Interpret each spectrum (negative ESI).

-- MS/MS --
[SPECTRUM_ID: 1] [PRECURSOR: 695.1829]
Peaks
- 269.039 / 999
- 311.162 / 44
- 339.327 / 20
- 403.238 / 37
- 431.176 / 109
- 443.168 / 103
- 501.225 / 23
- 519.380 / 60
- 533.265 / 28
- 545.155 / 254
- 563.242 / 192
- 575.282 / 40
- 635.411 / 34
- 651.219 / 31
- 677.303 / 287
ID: Tentative composition C31H35O18-. Another ion of the same compound would help confirm this. Estimated probability 0.80. The spectrum may be mixed. Retention 2633 s. CE 35.

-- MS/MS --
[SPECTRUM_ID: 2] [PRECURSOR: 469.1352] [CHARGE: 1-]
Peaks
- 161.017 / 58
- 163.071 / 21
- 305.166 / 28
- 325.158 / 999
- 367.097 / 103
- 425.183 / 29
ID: Candidate ion formulas, none certain: C25H26ClN2O3S- 0.12. Retention 2616 s. CE 35.

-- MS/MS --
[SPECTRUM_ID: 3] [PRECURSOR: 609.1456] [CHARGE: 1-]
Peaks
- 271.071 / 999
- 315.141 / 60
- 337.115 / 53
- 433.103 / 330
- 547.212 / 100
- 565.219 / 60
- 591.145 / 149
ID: Tentative composition C27H29O16-. This scan alone may not settle the call. Much of the strong signal is not assigned to this ion. Retention 2631 s. CE 35.

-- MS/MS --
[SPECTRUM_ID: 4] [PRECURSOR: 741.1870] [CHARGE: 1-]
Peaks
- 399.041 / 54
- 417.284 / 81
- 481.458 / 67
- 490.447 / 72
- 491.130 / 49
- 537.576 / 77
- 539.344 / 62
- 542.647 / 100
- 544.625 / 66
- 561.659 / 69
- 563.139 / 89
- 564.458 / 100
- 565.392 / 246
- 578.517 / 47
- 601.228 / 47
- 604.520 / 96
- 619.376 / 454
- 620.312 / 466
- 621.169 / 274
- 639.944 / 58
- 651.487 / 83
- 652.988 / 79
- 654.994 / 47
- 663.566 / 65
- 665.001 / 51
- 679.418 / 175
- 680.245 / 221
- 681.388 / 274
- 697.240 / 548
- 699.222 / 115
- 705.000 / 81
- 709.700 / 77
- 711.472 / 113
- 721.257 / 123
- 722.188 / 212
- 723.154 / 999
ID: Tentative composition C32H37O20-. Much of the strong signal is not assigned to this ion. Retention 2633 s. CE 35.

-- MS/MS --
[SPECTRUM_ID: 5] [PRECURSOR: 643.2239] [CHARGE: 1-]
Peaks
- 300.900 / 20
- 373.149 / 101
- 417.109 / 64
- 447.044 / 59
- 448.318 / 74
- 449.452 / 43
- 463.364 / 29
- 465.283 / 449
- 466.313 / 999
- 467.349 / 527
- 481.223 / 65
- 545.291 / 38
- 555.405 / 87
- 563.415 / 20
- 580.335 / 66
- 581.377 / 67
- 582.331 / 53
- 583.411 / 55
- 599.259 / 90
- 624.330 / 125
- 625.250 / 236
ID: Tentative composition C29H39O16-. Much of the strong signal is not assigned to this ion. Retention 2622 s. CE 35.

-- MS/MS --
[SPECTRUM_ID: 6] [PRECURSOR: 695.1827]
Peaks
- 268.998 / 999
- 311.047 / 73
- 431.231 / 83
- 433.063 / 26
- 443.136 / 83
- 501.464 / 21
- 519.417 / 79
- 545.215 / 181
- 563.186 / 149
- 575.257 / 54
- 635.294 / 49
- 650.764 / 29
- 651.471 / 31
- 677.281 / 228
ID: Tentative composition C31H35O18-. Another ion of the same compound would help confirm this. The spectrum may be mixed. Retention 2635 s. CE 35.

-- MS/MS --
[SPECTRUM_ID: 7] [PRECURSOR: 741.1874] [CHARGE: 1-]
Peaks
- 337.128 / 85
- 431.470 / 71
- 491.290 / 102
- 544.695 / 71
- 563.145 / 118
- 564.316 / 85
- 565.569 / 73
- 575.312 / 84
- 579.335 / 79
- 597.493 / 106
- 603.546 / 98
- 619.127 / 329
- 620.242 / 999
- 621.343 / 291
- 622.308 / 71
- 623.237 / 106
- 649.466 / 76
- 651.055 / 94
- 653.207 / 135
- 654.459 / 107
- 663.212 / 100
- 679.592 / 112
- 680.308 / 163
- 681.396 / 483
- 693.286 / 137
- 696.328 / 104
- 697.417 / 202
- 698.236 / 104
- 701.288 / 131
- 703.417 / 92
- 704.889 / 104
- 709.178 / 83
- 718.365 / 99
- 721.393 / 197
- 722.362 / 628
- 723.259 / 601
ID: Tentative composition C32H37O20-. Much of the strong signal is not assigned to this ion. Retention 2637 s. CE 35.

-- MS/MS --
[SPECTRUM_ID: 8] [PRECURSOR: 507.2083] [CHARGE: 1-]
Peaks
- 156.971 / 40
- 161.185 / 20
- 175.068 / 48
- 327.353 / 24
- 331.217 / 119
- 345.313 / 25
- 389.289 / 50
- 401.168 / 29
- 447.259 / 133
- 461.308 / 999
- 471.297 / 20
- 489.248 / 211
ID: Tentative composition C22H35O13-. This scan alone may not settle the call. Much of the strong signal is not assigned to this ion. Retention 2614 s. CE 35.

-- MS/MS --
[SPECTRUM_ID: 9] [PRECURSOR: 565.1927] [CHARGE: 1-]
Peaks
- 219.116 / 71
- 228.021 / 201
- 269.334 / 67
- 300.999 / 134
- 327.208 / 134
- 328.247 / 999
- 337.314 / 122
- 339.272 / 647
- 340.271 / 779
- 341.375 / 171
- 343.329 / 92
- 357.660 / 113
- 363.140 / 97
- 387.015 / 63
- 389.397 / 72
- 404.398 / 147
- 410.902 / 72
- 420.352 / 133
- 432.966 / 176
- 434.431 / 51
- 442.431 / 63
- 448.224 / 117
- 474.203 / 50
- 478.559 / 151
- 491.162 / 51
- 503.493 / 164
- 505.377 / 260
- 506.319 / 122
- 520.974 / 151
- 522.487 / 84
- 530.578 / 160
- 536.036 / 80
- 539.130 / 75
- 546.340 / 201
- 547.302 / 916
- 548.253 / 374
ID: Tentative composition C27H33O13-. Much of the strong signal is not assigned to this ion. Retention 2605 s. CE 35.

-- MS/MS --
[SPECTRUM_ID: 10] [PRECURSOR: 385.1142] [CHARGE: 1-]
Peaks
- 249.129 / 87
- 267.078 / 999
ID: Tentative composition C17H21O10-. This scan alone may not settle the call. Much of the strong signal is not assigned to this ion. Retention 2608 s. CE 35.

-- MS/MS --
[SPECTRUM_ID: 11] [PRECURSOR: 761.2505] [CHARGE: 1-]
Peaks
- 399.216 / 273
- 417.241 / 99
- 552.952 / 21
- 555.312 / 122
- 581.260 / 127 (C29H41O12-)
- 599.234 / 999 (C28H39O14-)
- 743.265 / 82
ID: The ion is C33H45O20-. This scan alone may not settle the call. Estimated probability 0.94. Retention 2609 s. CE 35.

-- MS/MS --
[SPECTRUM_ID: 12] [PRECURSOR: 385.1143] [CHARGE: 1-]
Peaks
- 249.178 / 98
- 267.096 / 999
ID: Tentative composition C17H21O10-. This scan alone may not settle the call. Much of the strong signal is not assigned to this ion. Retention 2611 s. CE 35.

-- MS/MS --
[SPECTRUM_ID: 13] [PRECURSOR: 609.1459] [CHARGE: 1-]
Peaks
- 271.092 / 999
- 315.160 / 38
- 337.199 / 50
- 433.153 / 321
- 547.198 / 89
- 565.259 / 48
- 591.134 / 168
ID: The ion is C27H29O16-. This scan alone may not settle the call. Much of the strong signal is not assigned to this ion. Retention 2635 s. CE 35.

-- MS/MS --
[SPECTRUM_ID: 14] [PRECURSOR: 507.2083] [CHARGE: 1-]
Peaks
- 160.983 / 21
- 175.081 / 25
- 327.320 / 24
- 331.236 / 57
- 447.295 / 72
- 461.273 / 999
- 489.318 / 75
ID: Tentative composition C22H35O13-. This scan alone may not settle the call. Much of the strong signal is not assigned to this ion. Retention 2610 s. CE 35.

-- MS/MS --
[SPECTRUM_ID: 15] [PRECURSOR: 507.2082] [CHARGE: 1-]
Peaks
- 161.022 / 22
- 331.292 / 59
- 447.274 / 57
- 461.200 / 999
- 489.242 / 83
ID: Tentative composition C22H35O13-. This scan alone may not settle the call. Retention 2612 s. CE 35.

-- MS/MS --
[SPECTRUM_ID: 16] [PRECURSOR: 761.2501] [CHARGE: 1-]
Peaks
- 399.179 / 301
- 417.250 / 87 (C21H37O8-)
- 553.021 / 24
- 555.309 / 119
- 581.248 / 122
- 599.213 / 999 (C31H35O12-)
- 743.183 / 66
ID: Tentative composition C33H45O20-. This scan alone may not settle the call. Estimated probability 0.77. Retention 2607 s. CE 35.

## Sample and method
Listed for the study as a whole: Petroselinum crispum, blank sample
Acquired on: LTQ-FT (Thermo Fisher Scientific)
This injection: cultivar: Paramount; tissue: shoot; treatment: greenhouse grown, 15N labeled; organism: Petroselinum crispum
Title: LC-MS analysis of parsley
Repository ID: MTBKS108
